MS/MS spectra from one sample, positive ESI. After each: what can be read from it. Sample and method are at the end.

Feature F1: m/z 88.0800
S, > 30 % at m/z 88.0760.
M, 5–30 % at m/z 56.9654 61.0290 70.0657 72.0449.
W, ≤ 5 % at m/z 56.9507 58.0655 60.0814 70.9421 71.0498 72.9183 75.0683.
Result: No formula scored well. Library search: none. RT = 322 s

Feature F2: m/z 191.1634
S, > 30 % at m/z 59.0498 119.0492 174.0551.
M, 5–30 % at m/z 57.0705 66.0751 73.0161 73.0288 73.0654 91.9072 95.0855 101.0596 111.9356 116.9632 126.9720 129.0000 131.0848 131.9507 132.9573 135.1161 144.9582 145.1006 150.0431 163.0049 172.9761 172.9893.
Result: Likely formula C10H22O3 ([M+H]+, ion C10H23O3+). Some main peaks are unassigned, so the spectrum may be mixed. RT = 327 s

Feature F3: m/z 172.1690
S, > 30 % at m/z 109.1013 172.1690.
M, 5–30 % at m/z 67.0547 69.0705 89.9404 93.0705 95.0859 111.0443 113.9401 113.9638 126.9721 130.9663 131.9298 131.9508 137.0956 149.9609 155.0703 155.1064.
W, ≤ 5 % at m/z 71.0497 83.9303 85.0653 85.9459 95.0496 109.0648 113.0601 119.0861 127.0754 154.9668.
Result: Tentative composition C10H22NO+. RT = 320 s

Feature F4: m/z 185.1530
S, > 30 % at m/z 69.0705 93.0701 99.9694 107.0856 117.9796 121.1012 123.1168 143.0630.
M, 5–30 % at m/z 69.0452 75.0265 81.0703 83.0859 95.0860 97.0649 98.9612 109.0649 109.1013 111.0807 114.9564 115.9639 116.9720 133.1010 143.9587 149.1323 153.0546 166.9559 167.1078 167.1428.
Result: Likely formula C11H20O2 ([M+H]+, ion C11H21O2+). RT = 316 s

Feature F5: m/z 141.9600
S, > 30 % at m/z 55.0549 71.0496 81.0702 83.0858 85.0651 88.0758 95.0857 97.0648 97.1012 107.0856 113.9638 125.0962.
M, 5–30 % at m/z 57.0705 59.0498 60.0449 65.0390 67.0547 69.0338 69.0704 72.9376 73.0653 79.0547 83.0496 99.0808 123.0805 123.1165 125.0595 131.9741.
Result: No formula scored well. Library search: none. RT = 317 s

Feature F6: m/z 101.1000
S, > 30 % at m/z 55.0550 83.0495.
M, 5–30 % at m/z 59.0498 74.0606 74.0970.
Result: No formula scored well. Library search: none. RT = 321 s

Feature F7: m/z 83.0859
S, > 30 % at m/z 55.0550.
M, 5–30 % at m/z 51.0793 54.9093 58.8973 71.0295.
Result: Precursor loses C2H4 to 55.0550. Fragments with one fitting formula: 55.0550 C4H7+. Candidate ion formulas, none certain: C6H11+, score 0.27. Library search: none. RT = 326 s

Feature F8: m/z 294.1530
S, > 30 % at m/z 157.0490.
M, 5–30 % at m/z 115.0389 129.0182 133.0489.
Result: Likely Triethyl citrate, CCOC(=O)CC(O)(CC(=O)OCC)C(=O)OCC (C12H20O7, [M+NH4]+). Likely class: Carboxylic acids and derivatives. (p = 0.88). RT = 326 s.
Chance of each structure for C12H20O7 [M+NH4]+: Triethyl citrate, CCOC(=O)CC(O)(CC(=O)OCC)C(=O)OCC (0.88); other (0.12)
Peak formulas, by exact mass: 115.0389: C5H7O3+; 129.0182: C5H5O4+; 133.0489: C5H9O4+; 157.0490: C7H9O4+

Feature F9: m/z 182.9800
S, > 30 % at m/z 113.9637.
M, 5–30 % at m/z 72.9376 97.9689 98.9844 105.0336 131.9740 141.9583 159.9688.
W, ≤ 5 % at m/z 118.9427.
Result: Likely inorganic or metal-containing ion. (p = 0.80). RT = 321 s

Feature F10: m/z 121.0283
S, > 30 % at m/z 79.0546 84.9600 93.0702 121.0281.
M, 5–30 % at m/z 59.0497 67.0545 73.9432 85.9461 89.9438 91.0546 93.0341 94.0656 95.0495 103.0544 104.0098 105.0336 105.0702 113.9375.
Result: Tentative composition C7H5O2+. This scan alone may not settle the call. Some main peaks are unassigned, so the spectrum may be mixed. RT = 323 s

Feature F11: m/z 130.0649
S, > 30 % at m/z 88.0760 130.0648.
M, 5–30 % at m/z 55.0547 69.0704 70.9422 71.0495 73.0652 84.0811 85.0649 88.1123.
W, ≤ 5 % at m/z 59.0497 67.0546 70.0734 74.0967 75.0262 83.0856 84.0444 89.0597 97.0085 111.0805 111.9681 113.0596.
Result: Tentative composition C9H8N+. The call may need more than this one scan. RT = 319 s

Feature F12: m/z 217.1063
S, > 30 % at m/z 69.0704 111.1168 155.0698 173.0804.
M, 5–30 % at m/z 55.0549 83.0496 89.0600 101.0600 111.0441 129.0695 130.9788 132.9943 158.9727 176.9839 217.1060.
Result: Likely formula C10H16O5 ([M+H]+, ion C10H17O5+). (p = 0.88). RT = 320 s.
Chance of each structure: Lactone G (AA-DEG), O=C1CCCCC(=O)OCCOCCO1 as [M+H]+ (0.30); bis(2-hydroxyethyl) hexanedioate, O=C(CCCCC(=O)OCCO)OCCO as [M+H-H2O]+ (0.10); 6-[2-(2-hydroxyethoxy)ethoxy]-6-oxohexanoic acid, O=C(O)CCCCC(=O)OCCOCCO as [M+H-H2O]+ (0.03); other (0.57)
Peak formulas, by exact mass: 55.0549: C4H7+; 69.0704: C5H9+; 83.0496: C5H7O+; 89.0600: C4H9O2+; 101.0600: C5H9O2+; 111.0441: C6H7O2+; 111.1168: C8H15+; 155.0698: C8H11O3+ (loss of C2H6O2); 173.0804: C8H13O4+ (loss of C2H4O); 217.1060: precursor

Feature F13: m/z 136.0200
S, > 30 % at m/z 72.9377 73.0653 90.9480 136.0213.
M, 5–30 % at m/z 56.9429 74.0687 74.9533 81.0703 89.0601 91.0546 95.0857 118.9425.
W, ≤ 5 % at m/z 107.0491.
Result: No formula scored well. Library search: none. RT = 319 s

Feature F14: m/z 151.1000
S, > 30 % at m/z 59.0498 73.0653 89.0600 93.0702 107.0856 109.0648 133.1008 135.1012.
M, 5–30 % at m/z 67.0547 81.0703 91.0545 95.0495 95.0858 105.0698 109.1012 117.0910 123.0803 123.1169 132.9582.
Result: Fragments with one fitting formula: 109.1012 C8H13+, 107.0856 C8H11+, 105.0698 C8H9+, 95.0858 C7H11+, 95.0495 C6H7O+, 93.0702 C7H9+, 91.0545 C7H7+, 81.0703 C6H9+. Commonly read as 91.0545 (benzyl or tropylium), though other structures fit. No formula scored well. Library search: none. RT = 318 s

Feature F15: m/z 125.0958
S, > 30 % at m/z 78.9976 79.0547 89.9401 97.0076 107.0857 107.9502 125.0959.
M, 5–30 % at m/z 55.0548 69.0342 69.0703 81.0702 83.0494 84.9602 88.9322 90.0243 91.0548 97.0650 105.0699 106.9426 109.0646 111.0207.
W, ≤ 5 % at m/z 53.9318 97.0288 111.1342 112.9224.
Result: Ion formula C8H13O+; adduct and structure open. This scan alone may not settle the call. RT = 324 s

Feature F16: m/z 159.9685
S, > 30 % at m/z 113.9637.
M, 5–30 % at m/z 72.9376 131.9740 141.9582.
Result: Likely inorganic or metal-containing ion. (p = 0.80). RT = 328 s

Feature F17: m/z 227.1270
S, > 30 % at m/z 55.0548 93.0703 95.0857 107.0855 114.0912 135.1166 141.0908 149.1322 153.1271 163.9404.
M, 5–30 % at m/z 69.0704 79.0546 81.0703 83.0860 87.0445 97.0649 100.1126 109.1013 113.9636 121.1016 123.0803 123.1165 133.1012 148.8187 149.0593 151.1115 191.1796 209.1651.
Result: Likely formula C12H18O4 ([M+H]+, ion C12H19O4+). (p = 0.94). RT = 327 s.
Peak formulas, by exact mass: 55.0548: C4H7+; 69.0704: C5H9+; 79.0546: C6H7+; 81.0703: C6H9+; 83.0860: C6H11+; 87.0445: C4H7O2+; 93.0703: C7H9+; 95.0857: C7H11+; 97.0649: C6H9O+; 107.0855: C8H11+; 109.1013: C8H13+; 121.1016: C9H13+; 123.0803: C8H11O+; 123.1165: C9H15+; 133.1012: C10H13+ (loss of C2H6O4); 135.1166: C10H15+ (loss of C2H4O4); 141.0908: C8H13O2+ (loss of C4H6O2); 149.0593: C9H9O2+ (loss of C3H10O2); 149.1322: C11H17+ (loss of CH2O4); 151.1115: C10H15O+ (loss of C2H4O3); 153.1271: C10H17O+ (loss of C2H2O3)

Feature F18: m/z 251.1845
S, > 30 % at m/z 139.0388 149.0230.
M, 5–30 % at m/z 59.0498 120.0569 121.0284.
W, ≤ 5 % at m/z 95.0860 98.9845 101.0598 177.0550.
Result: Tentative composition C12H27O5+. The call may need more than this one scan. Some main peaks are unassigned, so the spectrum may be mixed. RT = 320 s

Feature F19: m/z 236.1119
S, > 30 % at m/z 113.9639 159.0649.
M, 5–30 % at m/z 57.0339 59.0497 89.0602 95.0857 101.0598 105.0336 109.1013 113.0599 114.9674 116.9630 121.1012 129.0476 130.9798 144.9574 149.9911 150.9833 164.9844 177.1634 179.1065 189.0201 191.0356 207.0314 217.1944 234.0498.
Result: Tentatively triacetin, CC(=O)OCC(COC(C)=O)OC(C)=O (C9H14O6, [M+NH4]+). (p = 0.52). RT = 324 s.
Chance of each structure for C9H14O6 [M+NH4]+: triacetin, CC(=O)OCC(COC(C)=O)OC(C)=O (0.52); 1,1-diacetyloxypropan-2-yl acetate, CC(=O)OC(C)C(OC(C)=O)OC(C)=O (0.15); other (0.33)
Peak formulas, by exact mass: 57.0339: C3H5O+; 59.0497: C3H7O+; 89.0602: C4H9O2+; 95.0857: C7H11+; 101.0598: C5H9O2+; 105.0336: C7H5O+; 109.1013: C8H13+; 113.0599: C6H9O2+; 159.0649: C7H11O4+ (loss of C2H7NO2)

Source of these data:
The study covers: Bacteria, Fungi
Instrument: Q Exactive Plus
Run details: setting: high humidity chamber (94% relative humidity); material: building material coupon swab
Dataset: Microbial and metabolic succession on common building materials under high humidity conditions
Keywords: metabolomics, built environment
